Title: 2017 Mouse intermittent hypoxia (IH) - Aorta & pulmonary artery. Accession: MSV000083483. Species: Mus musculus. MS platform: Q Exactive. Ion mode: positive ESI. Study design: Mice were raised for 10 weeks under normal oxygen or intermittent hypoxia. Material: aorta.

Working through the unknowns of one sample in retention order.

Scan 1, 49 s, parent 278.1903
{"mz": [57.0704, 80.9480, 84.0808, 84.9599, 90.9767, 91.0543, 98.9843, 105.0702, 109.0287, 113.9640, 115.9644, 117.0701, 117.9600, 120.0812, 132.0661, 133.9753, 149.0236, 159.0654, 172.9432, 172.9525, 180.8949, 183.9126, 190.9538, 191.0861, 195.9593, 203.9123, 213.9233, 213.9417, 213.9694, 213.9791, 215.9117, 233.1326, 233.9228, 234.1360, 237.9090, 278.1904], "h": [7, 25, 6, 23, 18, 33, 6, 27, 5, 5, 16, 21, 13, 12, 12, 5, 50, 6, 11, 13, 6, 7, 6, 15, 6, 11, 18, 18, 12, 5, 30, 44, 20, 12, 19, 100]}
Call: Best ion formula, uncertain: C20H24N+. Some main peaks are unassigned, so the spectrum may be mixed.

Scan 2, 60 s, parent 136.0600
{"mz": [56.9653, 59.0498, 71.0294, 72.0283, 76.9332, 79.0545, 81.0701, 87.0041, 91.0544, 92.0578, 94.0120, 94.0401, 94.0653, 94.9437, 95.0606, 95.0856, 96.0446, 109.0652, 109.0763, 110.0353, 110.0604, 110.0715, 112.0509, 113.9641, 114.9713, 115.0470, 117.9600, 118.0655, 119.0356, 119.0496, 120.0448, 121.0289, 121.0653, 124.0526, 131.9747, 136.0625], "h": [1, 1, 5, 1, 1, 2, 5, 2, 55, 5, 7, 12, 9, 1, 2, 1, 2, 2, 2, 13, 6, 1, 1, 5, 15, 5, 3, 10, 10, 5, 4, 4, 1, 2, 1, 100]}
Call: Precursor loses C3H6 to 94.0120. Low-mass fragments fit 94.0401 C4H4N3+. No formula scored well. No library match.

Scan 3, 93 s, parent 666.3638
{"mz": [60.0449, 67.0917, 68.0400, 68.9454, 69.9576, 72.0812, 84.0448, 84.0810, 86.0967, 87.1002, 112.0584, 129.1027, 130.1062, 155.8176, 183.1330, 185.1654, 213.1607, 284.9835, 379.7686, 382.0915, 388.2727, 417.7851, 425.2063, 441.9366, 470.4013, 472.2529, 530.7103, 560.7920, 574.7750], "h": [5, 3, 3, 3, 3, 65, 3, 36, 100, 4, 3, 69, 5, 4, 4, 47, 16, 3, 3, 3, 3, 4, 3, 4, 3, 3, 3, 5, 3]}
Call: Low-mass fragments fit 129.1027 C6H13N2O+, 86.0967 C5H12N+, 84.0810 C5H10N+, 72.0812 C4H10N+. Commonly read as 86.0967 (leucine or isoleucine immonium), 84.0810 (lysine or pipecolate immonium), though other structures fit. No formula scored well. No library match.

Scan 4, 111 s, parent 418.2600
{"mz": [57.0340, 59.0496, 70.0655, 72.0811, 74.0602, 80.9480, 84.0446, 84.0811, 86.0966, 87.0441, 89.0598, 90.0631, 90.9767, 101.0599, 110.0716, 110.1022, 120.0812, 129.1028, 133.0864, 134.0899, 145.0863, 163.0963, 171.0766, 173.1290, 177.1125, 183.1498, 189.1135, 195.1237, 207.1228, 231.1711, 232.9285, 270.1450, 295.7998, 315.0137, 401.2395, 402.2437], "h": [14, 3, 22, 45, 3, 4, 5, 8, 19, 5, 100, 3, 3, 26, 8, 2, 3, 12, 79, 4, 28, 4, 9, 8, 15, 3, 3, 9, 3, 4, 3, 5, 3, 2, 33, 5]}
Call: Low-mass fragments fit 173.1290 C8H17N2O2+, 171.0766 C7H11N2O3+, 145.0863 C7H13O3+, 133.0864 C6H13O3+, 129.1028 C6H13N2O+, 110.0716 C5H8N3+, 101.0599 C5H9O2+, 89.0598 C4H9O2+, 87.0441 C4H7O2+, 86.0966 C5H12N+, 84.0811 C5H10N+, 72.0811 C4H10N+, 70.0655 C4H8N+, 57.0340 C3H5O+. Commonly read as 133.0864 (polyethylene glycol unit), 89.0598 (polyethylene glycol unit), 86.0966 (leucine or isoleucine immonium), though other structures fit. No formula scored well. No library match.

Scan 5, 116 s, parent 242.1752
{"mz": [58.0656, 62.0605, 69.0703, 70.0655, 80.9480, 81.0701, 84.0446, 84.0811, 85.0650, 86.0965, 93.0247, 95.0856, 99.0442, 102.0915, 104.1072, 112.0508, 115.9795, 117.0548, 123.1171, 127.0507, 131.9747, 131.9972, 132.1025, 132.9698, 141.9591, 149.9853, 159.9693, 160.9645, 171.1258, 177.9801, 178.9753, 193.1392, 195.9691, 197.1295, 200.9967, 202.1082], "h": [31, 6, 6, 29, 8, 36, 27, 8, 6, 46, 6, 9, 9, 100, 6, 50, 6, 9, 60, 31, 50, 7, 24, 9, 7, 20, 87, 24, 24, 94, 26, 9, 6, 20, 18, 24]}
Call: Best ion formula, uncertain: C13H24NO3+.

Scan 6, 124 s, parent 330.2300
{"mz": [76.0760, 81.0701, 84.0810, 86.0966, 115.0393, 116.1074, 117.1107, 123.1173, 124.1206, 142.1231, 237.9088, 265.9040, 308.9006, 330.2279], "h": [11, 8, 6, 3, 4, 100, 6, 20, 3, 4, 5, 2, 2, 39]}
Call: Low-mass fragments fit 123.1173 C9H15+, 116.1074 C6H14NO+, 84.0810 C5H10N+, 81.0701 C6H9+, 76.0760 C3H10NO+. No formula scored well. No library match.

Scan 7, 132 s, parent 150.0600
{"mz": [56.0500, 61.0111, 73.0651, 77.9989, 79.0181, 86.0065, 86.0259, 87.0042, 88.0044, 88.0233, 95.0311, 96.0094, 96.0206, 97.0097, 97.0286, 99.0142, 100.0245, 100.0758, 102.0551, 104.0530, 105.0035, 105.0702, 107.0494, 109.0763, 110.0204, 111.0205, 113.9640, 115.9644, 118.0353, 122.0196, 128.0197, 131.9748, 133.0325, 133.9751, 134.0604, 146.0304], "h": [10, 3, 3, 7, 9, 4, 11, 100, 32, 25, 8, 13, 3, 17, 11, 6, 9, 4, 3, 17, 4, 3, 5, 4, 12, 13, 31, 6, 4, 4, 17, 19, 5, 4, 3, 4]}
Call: Low-mass fragments fit 56.0500 C3H6N+. No formula scored well. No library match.

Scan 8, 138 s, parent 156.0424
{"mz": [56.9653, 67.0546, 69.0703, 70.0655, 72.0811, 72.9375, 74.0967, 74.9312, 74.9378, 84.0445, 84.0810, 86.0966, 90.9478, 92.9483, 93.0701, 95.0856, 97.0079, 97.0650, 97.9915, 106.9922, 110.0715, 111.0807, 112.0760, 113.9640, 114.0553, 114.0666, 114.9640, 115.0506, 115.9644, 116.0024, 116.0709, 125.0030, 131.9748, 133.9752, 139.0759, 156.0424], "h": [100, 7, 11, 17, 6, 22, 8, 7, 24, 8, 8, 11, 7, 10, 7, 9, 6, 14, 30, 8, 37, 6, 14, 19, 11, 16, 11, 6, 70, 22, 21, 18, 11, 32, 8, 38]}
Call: Low-mass fragments fit 84.0445 C4H6NO+, 72.0811 C4H10N+. No formula scored well. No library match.

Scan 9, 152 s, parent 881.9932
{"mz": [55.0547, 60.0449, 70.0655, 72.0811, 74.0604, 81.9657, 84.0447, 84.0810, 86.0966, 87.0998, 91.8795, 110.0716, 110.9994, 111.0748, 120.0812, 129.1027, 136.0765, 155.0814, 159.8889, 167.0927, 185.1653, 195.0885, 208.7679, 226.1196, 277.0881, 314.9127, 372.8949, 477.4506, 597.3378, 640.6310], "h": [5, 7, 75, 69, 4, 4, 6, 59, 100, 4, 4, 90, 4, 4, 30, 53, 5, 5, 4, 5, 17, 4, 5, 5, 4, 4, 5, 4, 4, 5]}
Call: Low-mass fragments fit 129.1027 C6H13N2O+, 120.0812 C8H10N+, 110.0716 C5H8N3+, 86.0966 C5H12N+, 84.0810 C5H10N+, 84.0447 C4H6NO+, 72.0811 C4H10N+, 70.0655 C4H8N+, 60.0449 C2H6NO+. Commonly read as 120.0812 (phenylalanine immonium), 110.0716 (histidine immonium), 86.0966 (leucine or isoleucine immonium), though other structures fit. No formula scored well. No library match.

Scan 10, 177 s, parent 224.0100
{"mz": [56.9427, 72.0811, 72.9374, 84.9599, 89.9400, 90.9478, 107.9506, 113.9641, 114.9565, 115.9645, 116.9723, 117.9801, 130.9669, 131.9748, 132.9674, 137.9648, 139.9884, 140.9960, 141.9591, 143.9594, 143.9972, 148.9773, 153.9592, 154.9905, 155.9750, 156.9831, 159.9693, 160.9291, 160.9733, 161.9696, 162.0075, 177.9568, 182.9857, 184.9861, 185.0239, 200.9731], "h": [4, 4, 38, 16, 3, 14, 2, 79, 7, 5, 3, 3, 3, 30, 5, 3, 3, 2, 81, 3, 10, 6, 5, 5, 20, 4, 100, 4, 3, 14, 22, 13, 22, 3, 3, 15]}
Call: Likely inorganic or metal-containing ion.

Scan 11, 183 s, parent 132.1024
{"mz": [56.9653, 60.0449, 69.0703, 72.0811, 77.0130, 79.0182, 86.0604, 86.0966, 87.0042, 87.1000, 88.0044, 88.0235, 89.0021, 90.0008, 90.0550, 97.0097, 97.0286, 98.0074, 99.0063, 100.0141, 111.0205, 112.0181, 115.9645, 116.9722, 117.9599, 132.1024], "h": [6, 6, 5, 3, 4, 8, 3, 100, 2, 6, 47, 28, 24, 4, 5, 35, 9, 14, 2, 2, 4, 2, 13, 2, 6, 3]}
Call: C6H14NO2+; most likely C6H13NO2 as [M+H]+. No structure assigned. Some main peaks are unassigned, so the spectrum may be mixed.

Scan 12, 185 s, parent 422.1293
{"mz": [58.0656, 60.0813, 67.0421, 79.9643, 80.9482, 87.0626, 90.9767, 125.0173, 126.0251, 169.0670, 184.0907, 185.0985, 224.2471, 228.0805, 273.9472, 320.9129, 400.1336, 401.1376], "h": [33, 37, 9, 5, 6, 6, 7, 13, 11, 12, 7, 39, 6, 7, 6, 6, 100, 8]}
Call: Low-mass fragments fit 60.0813 C3H10N+, 58.0656 C3H8N+. No formula scored well. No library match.

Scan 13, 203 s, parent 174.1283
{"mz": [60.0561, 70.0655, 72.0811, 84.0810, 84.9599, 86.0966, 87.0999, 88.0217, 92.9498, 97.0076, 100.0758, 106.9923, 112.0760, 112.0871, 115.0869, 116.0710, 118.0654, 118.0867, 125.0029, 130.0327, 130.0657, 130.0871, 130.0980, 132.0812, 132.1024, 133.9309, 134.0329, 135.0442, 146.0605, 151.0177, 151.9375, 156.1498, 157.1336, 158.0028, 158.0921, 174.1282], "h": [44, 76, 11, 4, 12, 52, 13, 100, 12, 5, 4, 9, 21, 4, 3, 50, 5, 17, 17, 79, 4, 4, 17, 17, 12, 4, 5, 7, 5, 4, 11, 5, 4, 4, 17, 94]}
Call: Precursor loses C3H6 to 132.0812. Low-mass fragments fit 132.0812 C9H10N+, 70.0655 C4H8N+. Commonly read as 70.0655 (proline immonium), though other structures fit. No formula scored well. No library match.

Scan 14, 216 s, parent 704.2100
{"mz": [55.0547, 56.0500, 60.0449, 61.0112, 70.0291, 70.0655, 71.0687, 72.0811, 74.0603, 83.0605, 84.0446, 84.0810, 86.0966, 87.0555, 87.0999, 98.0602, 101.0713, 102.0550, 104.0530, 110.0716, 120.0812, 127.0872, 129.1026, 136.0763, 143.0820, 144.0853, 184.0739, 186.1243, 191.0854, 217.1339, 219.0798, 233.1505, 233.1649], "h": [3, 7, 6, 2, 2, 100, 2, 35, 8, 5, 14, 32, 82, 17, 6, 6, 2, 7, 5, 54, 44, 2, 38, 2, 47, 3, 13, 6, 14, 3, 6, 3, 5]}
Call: Low-mass fragments fit 143.0820 C6H11N2O2+, 129.1026 C6H13N2O+, 120.0812 C8H10N+, 110.0716 C5H8N3+, 102.0550 C4H8NO2+, 98.0602 C5H8NO+, 87.0555 C3H7N2O+, 86.0966 C5H12N+, 84.0810 C5H10N+, 84.0446 C4H6NO+, 83.0605 C4H7N2+, 74.0603 C3H8NO+, 72.0811 C4H10N+, 70.0655 C4H8N+, 60.0449 C2H6NO+, 56.0500 C3H6N+. Commonly read as 120.0812 (phenylalanine immonium), 110.0716 (histidine immonium), 84.0810 (lysine or pipecolate immonium), though other structures fit. Tentative formulas, best first: C35H34N3O13+ (score 0.12, explains 97%). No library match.

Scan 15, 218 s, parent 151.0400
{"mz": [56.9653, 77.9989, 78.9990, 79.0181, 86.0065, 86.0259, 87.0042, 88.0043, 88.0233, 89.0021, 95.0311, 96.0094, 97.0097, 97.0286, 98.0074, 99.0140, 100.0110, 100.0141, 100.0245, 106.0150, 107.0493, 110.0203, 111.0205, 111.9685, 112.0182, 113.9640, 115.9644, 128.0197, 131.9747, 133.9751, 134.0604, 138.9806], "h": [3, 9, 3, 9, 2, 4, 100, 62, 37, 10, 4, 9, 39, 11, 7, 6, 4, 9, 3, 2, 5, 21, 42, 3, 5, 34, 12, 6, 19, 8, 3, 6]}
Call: Low-mass fragments fit 107.0493 C7H7O+, 97.0286 C5H5O2+, 79.0181 C5H3O+. No formula scored well. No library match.

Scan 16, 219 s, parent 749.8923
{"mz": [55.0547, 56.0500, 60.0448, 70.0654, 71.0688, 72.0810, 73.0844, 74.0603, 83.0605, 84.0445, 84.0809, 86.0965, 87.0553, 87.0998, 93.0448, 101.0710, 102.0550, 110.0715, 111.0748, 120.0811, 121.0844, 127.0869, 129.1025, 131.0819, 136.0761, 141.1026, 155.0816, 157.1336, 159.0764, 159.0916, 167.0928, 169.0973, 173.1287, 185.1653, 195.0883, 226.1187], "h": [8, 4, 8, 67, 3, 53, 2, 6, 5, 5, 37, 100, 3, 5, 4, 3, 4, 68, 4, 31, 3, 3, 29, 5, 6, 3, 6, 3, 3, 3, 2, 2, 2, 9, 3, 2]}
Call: Low-mass fragments fit 155.0816 C7H11N2O2+, 136.0761 C8H10NO+, 129.1025 C6H13N2O+, 120.0811 C8H10N+, 110.0715 C5H8N3+, 86.0965 C5H12N+, 84.0809 C5H10N+, 84.0445 C4H6NO+, 83.0605 C4H7N2+, 74.0603 C3H8NO+, 72.0810 C4H10N+, 70.0654 C4H8N+, 60.0448 C2H6NO+, 55.0547 C4H7+. Commonly read as 120.0811 (phenylalanine immonium), 110.0715 (histidine immonium), 86.0965 (leucine or isoleucine immonium), though other structures fit. No formula scored well. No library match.
